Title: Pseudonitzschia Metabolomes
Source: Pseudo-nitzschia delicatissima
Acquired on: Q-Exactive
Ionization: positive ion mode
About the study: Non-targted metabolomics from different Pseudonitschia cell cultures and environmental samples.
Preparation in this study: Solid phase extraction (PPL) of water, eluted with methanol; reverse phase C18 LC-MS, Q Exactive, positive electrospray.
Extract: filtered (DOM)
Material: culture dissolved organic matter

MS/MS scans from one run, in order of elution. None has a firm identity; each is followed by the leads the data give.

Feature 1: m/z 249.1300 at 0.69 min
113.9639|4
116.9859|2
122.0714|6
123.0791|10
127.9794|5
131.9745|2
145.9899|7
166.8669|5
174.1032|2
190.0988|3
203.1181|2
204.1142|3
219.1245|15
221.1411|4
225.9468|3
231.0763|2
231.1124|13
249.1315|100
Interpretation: Unassigned.

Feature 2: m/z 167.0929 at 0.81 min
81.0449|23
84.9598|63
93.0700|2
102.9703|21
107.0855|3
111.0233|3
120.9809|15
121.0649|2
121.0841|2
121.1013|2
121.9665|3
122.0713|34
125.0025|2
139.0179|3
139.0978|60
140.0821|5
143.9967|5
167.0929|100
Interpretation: Likely formula C7H10N4O ([M+H]+, ion C7H11N4O+). This scan alone may not settle the call.
Assigned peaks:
  167.0929: precursor
  140.0821: C6H10N3O+ (HCN lost)
  139.0978: C6H11N4+ (CO lost)
  122.0713: C6H8N3+ (CH3NO lost)
  81.0449: C4H5N2+ (C3H6N2O lost)

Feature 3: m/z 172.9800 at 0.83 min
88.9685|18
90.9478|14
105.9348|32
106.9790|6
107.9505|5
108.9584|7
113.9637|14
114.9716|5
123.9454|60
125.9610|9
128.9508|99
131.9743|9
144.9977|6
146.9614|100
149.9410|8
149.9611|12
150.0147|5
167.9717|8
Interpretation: Likely inorganic or metal-containing ion.

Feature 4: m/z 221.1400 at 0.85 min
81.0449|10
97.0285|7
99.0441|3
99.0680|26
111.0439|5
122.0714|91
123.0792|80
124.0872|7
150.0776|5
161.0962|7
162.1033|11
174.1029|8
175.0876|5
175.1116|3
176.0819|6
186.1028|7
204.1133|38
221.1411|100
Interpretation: Likely formula C11H16N4O ([M+H]+, ion C11H17N4O+). This scan alone may not settle the call.
Assigned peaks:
  221.1411: precursor
  204.1133: C11H14N3O+ (NH3 lost)
  186.1028: C11H12N3+ (H2O + NH3 lost)
  176.0819: C9H10N3O+ (C2H7N lost)
  175.0876: C10H11N2O+ (CH6N2 lost)
  174.1029: C10H12N3+ (CH5NO lost)
  162.1033: C9H12N3+ (C2H5NO lost)
  124.0872: C6H10N3+ (C5H7NO lost)
  123.0792: C6H9N3+•
  122.0714: C6H8N3+ (C5H9NO lost)
  81.0449: C4H5N2+ (C7H12N2O lost)

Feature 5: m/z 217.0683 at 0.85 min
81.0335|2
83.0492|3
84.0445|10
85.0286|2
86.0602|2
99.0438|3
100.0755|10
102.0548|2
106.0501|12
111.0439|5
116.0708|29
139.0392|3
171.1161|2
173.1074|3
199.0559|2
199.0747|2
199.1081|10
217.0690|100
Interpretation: The ion is C7H14NaO6+. This scan alone may not settle the call.

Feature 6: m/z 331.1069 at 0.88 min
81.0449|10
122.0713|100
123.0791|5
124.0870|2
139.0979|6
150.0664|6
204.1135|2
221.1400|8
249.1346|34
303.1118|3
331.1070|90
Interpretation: Ion formula probably C12H19N4O5S+.
Assigned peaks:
  331.1070: precursor
  249.1346: C12H17N4O2+ (H2O3S lost)
  221.1400: C11H17N4O+ (CH2O4S lost)
  150.0664: C7H8N3O+ (C5H11NO4S lost)
  139.0979: C6H11N4+ (C6H8O5S lost)
  122.0713: C6H8N3+
  81.0449: C4H5N2+
Structure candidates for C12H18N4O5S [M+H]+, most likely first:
  CC(=C(CCO)S(=O)(=O)O)N(C=O)Cc1cnc(C)nc1N 0.13
  something else 0.87

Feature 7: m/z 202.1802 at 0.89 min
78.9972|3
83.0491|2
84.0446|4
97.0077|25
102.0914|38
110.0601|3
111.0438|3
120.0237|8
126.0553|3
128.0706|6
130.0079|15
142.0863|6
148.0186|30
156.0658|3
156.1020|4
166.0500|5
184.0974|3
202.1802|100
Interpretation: The ion is C11H24NO2+.

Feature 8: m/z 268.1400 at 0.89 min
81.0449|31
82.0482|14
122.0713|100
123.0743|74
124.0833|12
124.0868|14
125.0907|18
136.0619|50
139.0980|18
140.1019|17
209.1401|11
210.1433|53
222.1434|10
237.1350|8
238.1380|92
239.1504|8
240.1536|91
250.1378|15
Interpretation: Losses from the precursor: C5H7NO3 to 139.0980. Low-mass fragments fit 139.0980 C6H11N4+, 136.0619 C5H6N5+, 124.0868 C6H10N3+, 122.0713 C6H8N3+, 81.0449 C4H5N2+. Commonly read as 136.0619 (protonated adenine), though other structures fit.

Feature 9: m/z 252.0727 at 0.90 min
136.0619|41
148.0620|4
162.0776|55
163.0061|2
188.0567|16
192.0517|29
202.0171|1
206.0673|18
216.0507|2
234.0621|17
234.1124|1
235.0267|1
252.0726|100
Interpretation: Likely 2-(9H-purin-6-ylamino)butanedioic acid, O=C(O)CC(Nc1ncnc2[nH]cnc12)C(=O)O (C9H9N5O4, [M+H]+). Likely class: Carboxylic acids and derivatives.
Assigned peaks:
  252.0726: precursor
  234.0621: C9H8N5O3+ (H2O lost)
  206.0673: C8H8N5O2+ (CH2O2 lost)
  192.0517: C7H6N5O2+ from *C(Nc1ncnc2[nH]cnc12)C(=O)O
  188.0567: C8H6N5O+ (CH2O2 + H2O lost)
  162.0776: C7H8N5+ (C2H2O4 lost)
  148.0620: C6H6N5+ (C3H4O4 lost)
  136.0619: C5H6N5+ protonated adenine
Structure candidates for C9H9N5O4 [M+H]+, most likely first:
  2-(9H-purin-6-ylamino)butanedioic acid, O=C(O)CC(Nc1ncnc2[nH]cnc12)C(=O)O 0.71
  something else 0.29

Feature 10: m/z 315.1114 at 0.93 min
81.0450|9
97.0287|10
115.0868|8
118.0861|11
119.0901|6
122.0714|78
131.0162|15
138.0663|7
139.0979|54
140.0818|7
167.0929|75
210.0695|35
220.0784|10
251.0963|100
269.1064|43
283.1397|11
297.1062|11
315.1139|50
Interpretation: Ion formula probably C12H19N4O4S+.
Assigned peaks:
  315.1139: precursor
  283.1397: C12H19N4O4+ (S lost)
  269.1064: C11H17N4O2S+ (CH2O2 lost)
  251.0963: C11H15N4OS+ (CH2O2 + H2O lost)
  220.0784: C10H12N4S+•
  210.0695: C9H12N3OS+ (C3H7NO3 lost)
  167.0929: C7H11N4O+ (C5H8O3S lost)
  140.0818: C6H10N3O+ (C6H9NO3S lost)
  139.0979: C6H11N4+ (C6H8O4S lost)
  138.0663: C6H8N3O+ (C6H11NO3S lost)
  131.0162: C5H7O2S+ (C7H12N4O2 lost)
  122.0714: C6H8N3+ (C6H11NO4S lost)
  118.0861: C5H12NO2+ (C7H7N3O2S lost)
  115.0868: C5H11N2O+
  97.0287: C5H5O2+
  81.0450: C4H5N2+
Structure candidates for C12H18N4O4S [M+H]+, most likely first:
  CC(=C(CCO)S(=O)O)N(C=O)Cc1cnc(C)nc1N 0.12
  something else 0.88

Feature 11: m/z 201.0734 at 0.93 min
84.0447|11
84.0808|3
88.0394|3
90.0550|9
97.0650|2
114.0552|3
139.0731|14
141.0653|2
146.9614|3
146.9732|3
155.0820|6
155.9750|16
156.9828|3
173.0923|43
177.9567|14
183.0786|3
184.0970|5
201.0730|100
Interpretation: Ion formula probably C7H14NaO5+. The call may need more than this one scan.

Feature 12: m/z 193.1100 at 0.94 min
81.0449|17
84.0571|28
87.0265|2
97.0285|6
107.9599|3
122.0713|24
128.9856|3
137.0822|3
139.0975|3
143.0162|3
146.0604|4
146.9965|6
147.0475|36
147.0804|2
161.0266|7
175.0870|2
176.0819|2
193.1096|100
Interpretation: Low-mass fragments fit 139.0975 C6H11N4+, 137.0822 C6H9N4+, 122.0713 C6H8N3+, 81.0449 C4H5N2+.

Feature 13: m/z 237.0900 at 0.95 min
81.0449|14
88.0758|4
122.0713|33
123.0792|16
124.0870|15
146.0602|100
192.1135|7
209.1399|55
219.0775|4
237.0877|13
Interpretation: Ion formula probably C11H13N2O4+.

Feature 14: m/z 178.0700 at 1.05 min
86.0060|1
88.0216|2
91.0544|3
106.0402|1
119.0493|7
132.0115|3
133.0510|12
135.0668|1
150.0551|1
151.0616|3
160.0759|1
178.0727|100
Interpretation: Low-mass fragments fit 91.0544 C7H7+. Commonly read as 91.0544 (benzyl or tropylium), though other structures fit.

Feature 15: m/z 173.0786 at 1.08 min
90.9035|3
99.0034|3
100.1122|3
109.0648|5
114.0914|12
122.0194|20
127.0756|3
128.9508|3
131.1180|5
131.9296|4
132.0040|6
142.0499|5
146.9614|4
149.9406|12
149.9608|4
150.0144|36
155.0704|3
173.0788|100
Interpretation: Ion formula probably C6H14NaO4+. This scan alone may not settle the call.

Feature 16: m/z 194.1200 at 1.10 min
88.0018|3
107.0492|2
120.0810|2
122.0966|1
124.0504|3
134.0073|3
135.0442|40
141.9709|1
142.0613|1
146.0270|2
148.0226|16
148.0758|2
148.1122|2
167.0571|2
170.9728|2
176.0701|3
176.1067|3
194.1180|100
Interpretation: Unknown.

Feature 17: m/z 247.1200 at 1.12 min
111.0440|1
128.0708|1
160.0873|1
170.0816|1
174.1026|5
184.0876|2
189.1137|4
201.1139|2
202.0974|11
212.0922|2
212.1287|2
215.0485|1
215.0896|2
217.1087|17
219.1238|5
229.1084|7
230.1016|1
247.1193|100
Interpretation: Likely formula C12H14N4O2 ([M+H]+, ion C12H15N4O2+).
Assigned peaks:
  247.1193: precursor
  229.1084: C12H13N4O+ (H2O lost)
  219.1238: C11H15N4O+ (CO lost)
  217.1087: C11H13N4O+ (CH2O lost)
  202.0974: C11H12N3O+ (CH3NO lost)
  201.1139: C11H13N4+ (CH2O2 lost)
  189.1137: C10H13N4+ (C2H2O2 lost)
  184.0876: C11H10N3+ (CH5NO2 lost)
  174.1026: C10H12N3+ (C2H3NO2 lost)
  160.0873: C9H10N3+ (C3H5NO2 lost)
  128.0708: C6H10NO2+ (C6H5N3 lost)
  111.0440: C6H7O2+ (C6H8N4 lost)

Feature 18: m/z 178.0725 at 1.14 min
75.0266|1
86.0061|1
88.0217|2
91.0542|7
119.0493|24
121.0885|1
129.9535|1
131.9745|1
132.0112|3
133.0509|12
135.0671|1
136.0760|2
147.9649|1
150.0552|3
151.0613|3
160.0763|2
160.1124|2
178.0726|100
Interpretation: The ion is C7H8N5O+. This scan alone may not settle the call.

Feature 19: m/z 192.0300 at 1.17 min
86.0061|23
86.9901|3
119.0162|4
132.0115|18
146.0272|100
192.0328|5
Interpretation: Likely formula C6H9NO4S ([M+H]+, ion C6H10NO4S+). Likely class: Carboxylic acids and derivatives.
Assigned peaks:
  192.0328: precursor
  146.0272: C5H8NO2S+ (CH2O2 lost)
  132.0115: C4H6NO2S+ (C2H4O2 lost)
  86.0061: C3H4NS+ (C3H6O4 lost)

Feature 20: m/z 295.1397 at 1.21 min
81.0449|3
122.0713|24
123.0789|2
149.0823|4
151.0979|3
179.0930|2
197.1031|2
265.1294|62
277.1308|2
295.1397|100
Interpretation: Ion formula probably C13H19N4O4+.
Assigned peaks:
  295.1397: precursor
  265.1294: C12H17N4O3+ (CH2O lost)
  151.0979: C7H11N4+ (C6H8O4 lost)
  149.0823: C7H9N4+ (C6H10O4 lost)
  122.0713: C6H8N3+ (C7H11NO4 lost)
  81.0449: C4H5N2+

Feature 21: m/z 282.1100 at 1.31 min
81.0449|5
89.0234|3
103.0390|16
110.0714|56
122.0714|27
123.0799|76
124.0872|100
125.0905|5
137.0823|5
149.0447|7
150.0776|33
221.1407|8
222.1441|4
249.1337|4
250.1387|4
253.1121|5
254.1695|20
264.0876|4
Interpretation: Low-mass fragments fit 150.0776 C6H8N5+, 149.0447 C5H9O5+, 124.0872 C6H10N3+, 122.0714 C6H8N3+, 110.0714 C5H8N3+, 103.0390 C4H7O3+, 81.0449 C4H5N2+. Commonly read as 110.0714 (histidine immonium), though other structures fit.

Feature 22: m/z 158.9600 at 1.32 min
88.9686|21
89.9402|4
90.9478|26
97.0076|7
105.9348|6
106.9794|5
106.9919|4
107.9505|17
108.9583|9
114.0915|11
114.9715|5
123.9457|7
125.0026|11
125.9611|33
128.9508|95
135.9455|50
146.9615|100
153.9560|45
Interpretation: Likely inorganic or metal-containing ion.

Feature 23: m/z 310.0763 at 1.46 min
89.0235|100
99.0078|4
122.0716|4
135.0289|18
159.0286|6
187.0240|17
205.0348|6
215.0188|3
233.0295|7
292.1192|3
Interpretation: Ion formula probably C10H16NO10+.
Assigned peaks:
  233.0295: C8H9O8+ (C2H7NO2 lost)
  205.0348: C7H9O7+ (C3H7NO3 lost)
  187.0240: C7H7O6+ (C3H9NO4 lost)
  159.0286: C6H7O5+ (C4H9NO5 lost)
  135.0289: C4H7O5+ (C6H9NO5 lost)
  99.0078: C4H3O3+
  89.0235: C3H5O3+
Structure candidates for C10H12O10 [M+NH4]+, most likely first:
  CC(=O)OC(CC(=O)OC(CC(=O)O)C(=O)O)C(=O)O (in silico) 0.06
  CC(=O)OC(CC(=O)O)C(=O)OC(CC(=O)O)C(=O)O (in silico) 0.05
  CC(=O)OC(CC(=O)O)C(=O)OC(=O)C(O)CC(=O)O 0.04
  something else 0.85

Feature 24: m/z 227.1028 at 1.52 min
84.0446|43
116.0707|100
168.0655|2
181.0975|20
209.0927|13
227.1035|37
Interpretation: [M+H]+ of C10H14N2O4; a weak lead is PyroGlu-Pro, O=C1CCC(C(=O)N2CCCC2C(=O)O)N1 or something close to it. Likely class: Carboxylic acids and derivatives.
Assigned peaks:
  227.1035: precursor
  209.0927: C10H13N2O3+ (H2O lost)
  181.0975: C9H13N2O2+ (CH2O2 lost)
  116.0707: C5H10NO2+ (C5H5NO2 lost)
  84.0446: C4H6NO+ (C6H9NO3 lost)
Structure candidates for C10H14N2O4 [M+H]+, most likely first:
  PyroGlu-Pro, O=C1CCC(C(=O)N2CCCC2C(=O)O)N1 0.53
  CC1=NC(C(=O)N2CCCC2C(=O)O)CO1 0.05
  Cyclo(Pro-Glu), O=C(O)CCC1NC(=O)C2CCCN2C1=O 0.03
  something else 0.39

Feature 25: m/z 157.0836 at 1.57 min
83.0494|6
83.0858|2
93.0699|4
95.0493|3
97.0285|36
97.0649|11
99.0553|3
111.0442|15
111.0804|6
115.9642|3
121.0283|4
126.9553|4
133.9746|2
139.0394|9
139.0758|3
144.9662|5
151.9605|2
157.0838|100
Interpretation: Low-mass fragments fit 111.0442 C6H7O2+, 99.0553 C4H7N2O+, 97.0285 C5H5O2+, 83.0494 C5H7O+.
